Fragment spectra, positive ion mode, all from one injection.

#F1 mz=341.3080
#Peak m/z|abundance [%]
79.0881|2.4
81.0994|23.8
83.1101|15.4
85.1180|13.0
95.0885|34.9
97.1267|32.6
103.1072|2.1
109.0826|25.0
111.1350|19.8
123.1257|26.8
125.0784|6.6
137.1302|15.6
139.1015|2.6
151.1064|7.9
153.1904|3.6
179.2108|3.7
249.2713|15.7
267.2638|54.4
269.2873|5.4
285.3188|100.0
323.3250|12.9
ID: Composition C21H41O3+; not identified further. Some main peaks are unassigned, so the spectrum may be mixed. Retention time: 44.3 min.

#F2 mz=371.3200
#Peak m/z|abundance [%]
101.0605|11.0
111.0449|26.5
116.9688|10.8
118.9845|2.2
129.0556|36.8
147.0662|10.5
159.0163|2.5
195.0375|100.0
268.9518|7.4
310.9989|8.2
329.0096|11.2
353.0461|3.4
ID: Composition C22H43O4+; not identified further. Some main peaks are unassigned, so the spectrum may be mixed. Retention time: 44.3 min.

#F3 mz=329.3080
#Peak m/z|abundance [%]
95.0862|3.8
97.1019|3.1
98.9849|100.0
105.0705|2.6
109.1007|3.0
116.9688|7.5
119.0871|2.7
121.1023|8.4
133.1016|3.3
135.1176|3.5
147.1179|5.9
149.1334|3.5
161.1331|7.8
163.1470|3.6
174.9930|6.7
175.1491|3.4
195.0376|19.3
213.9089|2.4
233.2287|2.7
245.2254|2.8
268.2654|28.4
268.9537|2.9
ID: Fragments with one fitting formula: 121.1023 C9H13+. Retention time: 44.5 min.

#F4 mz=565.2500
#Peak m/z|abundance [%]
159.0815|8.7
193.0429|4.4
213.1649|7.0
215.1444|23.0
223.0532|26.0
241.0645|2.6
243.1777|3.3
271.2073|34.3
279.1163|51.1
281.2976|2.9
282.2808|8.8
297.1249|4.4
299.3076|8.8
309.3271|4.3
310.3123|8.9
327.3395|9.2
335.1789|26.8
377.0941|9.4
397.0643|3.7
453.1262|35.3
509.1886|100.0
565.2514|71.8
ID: Best ion formula, uncertain: C29H43O7P2+. Retention time: 44.5 min.
Peak formulas, by exact mass: 565.2514 C29H43O7P2+ (precursor); 509.1886 C25H35O7P2+; 453.1262 C21H27O7P2+; 377.0941 C15H23O7P2+; 335.1789 C19H28O3P+; 279.1163 C15H20O3P+; 271.2073 C19H27O+; 223.0532 C11H12O3P+; 215.1444 C15H19O+; 213.1649 C16H21+; 159.0815 C11H11O+

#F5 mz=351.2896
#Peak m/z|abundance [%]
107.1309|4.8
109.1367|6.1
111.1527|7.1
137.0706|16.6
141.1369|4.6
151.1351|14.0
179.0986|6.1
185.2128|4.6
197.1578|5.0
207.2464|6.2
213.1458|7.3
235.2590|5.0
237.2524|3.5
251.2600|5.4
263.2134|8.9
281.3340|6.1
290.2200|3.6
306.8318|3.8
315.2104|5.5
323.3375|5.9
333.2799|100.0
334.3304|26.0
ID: Precursor loses H2O to 333.2799. Retention time: 44.7 min.

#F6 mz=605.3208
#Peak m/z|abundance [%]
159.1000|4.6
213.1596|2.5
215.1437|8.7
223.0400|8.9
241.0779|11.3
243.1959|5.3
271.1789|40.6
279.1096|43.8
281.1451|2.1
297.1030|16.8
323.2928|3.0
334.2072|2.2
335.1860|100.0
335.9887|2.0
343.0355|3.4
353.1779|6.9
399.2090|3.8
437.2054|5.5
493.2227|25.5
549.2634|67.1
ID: Composition C33H51O6P2+; not identified further. This scan alone may not settle the call. Retention time: 44.8 min.

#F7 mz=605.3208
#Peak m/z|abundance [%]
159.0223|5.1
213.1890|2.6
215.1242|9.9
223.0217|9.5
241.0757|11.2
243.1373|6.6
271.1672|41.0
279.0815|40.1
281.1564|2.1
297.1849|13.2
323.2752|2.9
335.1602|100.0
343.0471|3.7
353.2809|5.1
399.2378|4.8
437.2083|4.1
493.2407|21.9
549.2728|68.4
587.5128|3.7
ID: Composition C33H51O6P2+; not identified further. This scan alone may not settle the call. Retention time: 44.8 min.

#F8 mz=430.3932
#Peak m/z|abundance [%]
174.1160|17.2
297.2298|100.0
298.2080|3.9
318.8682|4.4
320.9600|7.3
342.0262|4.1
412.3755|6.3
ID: Composition C25H52NO4+; not identified further. This scan alone may not settle the call. Some main peaks are unassigned, so the spectrum may be mixed. Retention time: 45.2 min.

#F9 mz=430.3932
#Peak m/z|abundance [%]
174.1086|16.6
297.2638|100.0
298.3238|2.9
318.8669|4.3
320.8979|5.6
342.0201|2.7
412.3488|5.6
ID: Best ion formula, uncertain: C25H52NO4+. Retention time: 45.2 min.

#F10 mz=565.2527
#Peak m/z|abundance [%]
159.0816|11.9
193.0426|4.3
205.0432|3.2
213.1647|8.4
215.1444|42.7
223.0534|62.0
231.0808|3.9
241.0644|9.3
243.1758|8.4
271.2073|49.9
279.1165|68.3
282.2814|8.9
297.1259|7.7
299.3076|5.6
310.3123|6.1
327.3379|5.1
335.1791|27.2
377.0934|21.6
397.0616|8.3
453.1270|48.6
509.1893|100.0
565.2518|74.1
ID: Best ion formula, uncertain: C29H43O7P2+. Retention time: 45.6 min.
Peak formulas, by exact mass: 565.2518 C29H43O7P2+ (precursor); 509.1893 C25H35O7P2+; 453.1270 C21H27O7P2+; 377.0934 C15H23O7P2+; 335.1791 C19H28O3P+; 279.1165 C15H20O3P+; 271.2073 C19H27O+; 243.1758 C17H23O+; 241.0644 C11H14O4P+; 223.0534 C11H12O3P+; 215.1444 C15H19O+; 213.1647 C16H21+; 159.0816 C11H11O+

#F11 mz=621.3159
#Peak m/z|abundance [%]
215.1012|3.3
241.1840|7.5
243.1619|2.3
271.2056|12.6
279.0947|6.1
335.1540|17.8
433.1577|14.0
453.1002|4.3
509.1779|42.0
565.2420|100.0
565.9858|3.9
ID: Composition C33H51O7P2+; not identified further. This scan alone may not settle the call. Some main peaks are unassigned, so the spectrum may be mixed. Retention time: 45.7 min.

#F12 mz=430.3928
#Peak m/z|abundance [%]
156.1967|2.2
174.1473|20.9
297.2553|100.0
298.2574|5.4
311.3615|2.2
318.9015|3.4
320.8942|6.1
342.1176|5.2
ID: Composition C25H52NO4+; not identified further. This scan alone may not settle the call. Some main peaks are unassigned, so the spectrum may be mixed. Retention time: 46.3 min.

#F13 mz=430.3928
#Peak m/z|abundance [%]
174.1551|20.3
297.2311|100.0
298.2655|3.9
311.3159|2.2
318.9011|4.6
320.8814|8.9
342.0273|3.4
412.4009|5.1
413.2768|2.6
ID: Composition C25H52NO4+; not identified further. This scan alone may not settle the call. Some main peaks are unassigned, so the spectrum may be mixed. Retention time: 46.4 min.

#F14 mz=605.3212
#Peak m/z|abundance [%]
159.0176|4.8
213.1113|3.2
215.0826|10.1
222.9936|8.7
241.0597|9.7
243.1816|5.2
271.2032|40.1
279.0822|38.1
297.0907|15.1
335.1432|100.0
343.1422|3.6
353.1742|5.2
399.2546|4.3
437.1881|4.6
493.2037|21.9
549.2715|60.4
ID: Composition C33H51O6P2+; not identified further. This scan alone may not settle the call. Retention time: 46.9 min.

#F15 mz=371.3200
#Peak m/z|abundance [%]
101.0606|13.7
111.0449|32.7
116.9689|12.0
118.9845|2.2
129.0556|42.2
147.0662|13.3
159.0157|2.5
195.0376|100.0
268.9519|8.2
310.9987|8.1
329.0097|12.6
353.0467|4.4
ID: Composition C22H43O4+; not identified further. Some main peaks are unassigned, so the spectrum may be mixed. Retention time: 47.0 min.

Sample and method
Source: Mus musculus
Acquired on: LTQ Orbitrap Velos
Preparation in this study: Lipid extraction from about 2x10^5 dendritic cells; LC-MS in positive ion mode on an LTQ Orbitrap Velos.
Time: 12 h
Method: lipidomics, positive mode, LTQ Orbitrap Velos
Material: dendritic cells
Treatment: mock inoculum
Dataset: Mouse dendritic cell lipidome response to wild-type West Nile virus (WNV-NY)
